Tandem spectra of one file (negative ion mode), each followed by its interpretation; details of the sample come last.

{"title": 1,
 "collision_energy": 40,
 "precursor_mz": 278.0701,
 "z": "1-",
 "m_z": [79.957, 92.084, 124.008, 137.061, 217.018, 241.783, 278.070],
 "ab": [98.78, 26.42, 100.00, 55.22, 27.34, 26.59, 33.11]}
Likely formula C10H17NO6S ([M-H]-, ion C10H16NO6S-). A better scan would help confirm this. Eluted at 434 s.
Fragment ions: m/z 124.008 C2H6NO3S- | m/z 137.061 C8H9O2- | m/z 217.018 C8H9O5S- (loss of C2H7NO) | m/z 278.070 C10H16NO6S- precursor

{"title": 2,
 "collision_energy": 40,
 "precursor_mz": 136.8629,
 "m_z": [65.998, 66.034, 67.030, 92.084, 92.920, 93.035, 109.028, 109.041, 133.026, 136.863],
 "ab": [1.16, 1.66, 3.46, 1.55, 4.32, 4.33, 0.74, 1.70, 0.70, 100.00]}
Formula: undetermined. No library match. Eluted at 434 s.

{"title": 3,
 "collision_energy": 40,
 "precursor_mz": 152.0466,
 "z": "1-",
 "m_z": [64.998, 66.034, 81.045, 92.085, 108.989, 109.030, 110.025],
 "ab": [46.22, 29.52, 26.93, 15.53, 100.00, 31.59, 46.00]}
Tentative composition C6H6N3O2-. Much of the strong signal is not assigned to this ion. Eluted at 434 s.

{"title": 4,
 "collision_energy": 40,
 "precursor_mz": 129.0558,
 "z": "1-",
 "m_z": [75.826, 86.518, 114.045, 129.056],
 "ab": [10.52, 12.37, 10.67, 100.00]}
The ion is C6H9O3-. May be an in-source fragment. Eluted at 446 s.

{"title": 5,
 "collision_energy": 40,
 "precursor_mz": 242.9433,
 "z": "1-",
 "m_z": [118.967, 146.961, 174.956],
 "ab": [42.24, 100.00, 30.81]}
Reads as inorganic or metal-containing ion. Eluted at 444 s.

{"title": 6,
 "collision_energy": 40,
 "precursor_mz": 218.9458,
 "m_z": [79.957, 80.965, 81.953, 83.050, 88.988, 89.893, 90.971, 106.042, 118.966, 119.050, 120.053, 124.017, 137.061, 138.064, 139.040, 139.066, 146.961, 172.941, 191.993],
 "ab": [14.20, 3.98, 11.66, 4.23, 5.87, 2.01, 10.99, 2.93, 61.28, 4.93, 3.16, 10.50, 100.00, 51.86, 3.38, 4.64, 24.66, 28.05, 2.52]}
Reads as inorganic or metal-containing ion. A better scan would help confirm this. The spectrum may be mixed. Eluted at 436 s.

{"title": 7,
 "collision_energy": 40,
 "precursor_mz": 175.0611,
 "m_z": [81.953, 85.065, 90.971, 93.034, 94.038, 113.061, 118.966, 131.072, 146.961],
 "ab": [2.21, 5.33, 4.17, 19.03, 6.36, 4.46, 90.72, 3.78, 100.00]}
The ion is C7H11O5-. Much of the strong signal is not assigned to this ion. The spectrum may be mixed. Eluted at 443 s.

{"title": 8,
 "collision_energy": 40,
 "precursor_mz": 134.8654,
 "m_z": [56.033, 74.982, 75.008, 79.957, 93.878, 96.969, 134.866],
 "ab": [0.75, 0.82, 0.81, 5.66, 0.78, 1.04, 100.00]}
Reads as inorganic or metal-containing ion. Eluted at 449 s.

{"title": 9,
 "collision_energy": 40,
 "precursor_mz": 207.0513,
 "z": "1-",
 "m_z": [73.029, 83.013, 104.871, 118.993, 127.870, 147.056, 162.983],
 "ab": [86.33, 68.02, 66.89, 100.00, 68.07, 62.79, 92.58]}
The ion is C7H11O7-. A better scan would help confirm this. Much of the strong signal is not assigned to this ion. Eluted at 438 s.

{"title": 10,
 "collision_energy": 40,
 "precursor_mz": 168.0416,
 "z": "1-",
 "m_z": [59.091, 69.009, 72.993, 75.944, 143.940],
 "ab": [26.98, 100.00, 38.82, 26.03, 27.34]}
Tentative composition C6H6N3O3-. A better scan would help confirm this. Eluted at 437 s.
Fragment ions: m/z 69.009 C2HN2O- (loss of C4H5NO2) | m/z 72.993 C2HO3- (loss of C4H5N3)

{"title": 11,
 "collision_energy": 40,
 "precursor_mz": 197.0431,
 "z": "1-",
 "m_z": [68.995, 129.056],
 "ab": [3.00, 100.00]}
Likely formula C6H10O3 ([M-H+HCOONa]-, ion C7H10NaO5-). This ion alone may not settle the call. Eluted at 446 s.
Fragment ions: m/z 129.056 C6H9O3- (loss of CHNaO2)

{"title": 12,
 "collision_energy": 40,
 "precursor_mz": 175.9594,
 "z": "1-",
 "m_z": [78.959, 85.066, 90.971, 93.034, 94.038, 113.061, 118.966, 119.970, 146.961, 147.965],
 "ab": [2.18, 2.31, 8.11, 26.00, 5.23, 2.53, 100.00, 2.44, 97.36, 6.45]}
Reads as inorganic or metal-containing ion. Eluted at 442 s.

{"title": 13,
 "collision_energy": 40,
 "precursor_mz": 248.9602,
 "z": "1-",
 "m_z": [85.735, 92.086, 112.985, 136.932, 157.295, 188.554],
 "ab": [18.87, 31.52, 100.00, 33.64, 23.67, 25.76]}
Reads as inorganic or metal-containing ion. Eluted at 440 s.

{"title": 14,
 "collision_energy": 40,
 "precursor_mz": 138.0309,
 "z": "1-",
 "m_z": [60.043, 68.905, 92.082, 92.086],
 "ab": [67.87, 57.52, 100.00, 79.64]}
The ion is C5H4N3O2-. A better scan would help confirm this. Much of the strong signal is not assigned to this ion. Eluted at 438 s.

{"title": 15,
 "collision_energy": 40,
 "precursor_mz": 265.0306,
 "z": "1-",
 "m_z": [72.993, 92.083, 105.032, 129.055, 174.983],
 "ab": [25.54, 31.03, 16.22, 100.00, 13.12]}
Formula: undetermined. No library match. Eluted at 444 s.

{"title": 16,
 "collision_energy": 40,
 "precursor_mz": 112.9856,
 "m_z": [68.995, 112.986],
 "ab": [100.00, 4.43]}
[M-H]- of C2HF3O2, probably Trifluoroacetic acid, O=C(O)C(F)(F)F. Class: Carboxylic acids and derivatives. Eluted at 442 s.
Fragment ions: m/z 68.995 CF3- (loss of CO2) | m/z 112.986 C2F3O2- precursor
Structure candidates for C2HF3O2 [M-H]-, most likely first: 0.81 Trifluoroacetic acid, O=C(O)C(F)(F)F | 0.19 not listed

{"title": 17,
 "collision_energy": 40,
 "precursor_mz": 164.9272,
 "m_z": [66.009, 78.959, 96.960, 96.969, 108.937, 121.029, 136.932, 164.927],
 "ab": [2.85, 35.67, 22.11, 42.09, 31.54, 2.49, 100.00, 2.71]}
Reads as inorganic or metal-containing ion. Eluted at 447 s.

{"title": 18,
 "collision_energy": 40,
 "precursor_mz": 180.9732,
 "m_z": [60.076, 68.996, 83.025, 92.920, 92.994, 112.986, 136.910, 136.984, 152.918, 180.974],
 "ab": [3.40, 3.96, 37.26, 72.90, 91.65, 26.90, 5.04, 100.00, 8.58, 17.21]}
Reads as inorganic or metal-containing ion. Eluted at 444 s.

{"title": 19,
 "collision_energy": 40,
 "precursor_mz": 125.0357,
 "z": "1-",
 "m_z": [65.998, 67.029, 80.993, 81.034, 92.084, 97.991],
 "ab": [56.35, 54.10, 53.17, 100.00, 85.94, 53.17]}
Tentative composition C5H5N2O2-. Eluted at 441 s.

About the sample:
Organism or sample type: Canis lupus familiaris
MS platform: Thermo Q Exactive Orbitrap
Study design: Serum metabolomes of diabetic dogs were compared with breed-matched healthy control dogs to test whether they resemble human type 1 diabetes. Untargeted LC-MS was run in positive and negative ion modes.
This injection: material: serum; chromatography: Reversed phase; ACE Excel 2 C18-PFP (100 x 2.1mm, 2um)
Project: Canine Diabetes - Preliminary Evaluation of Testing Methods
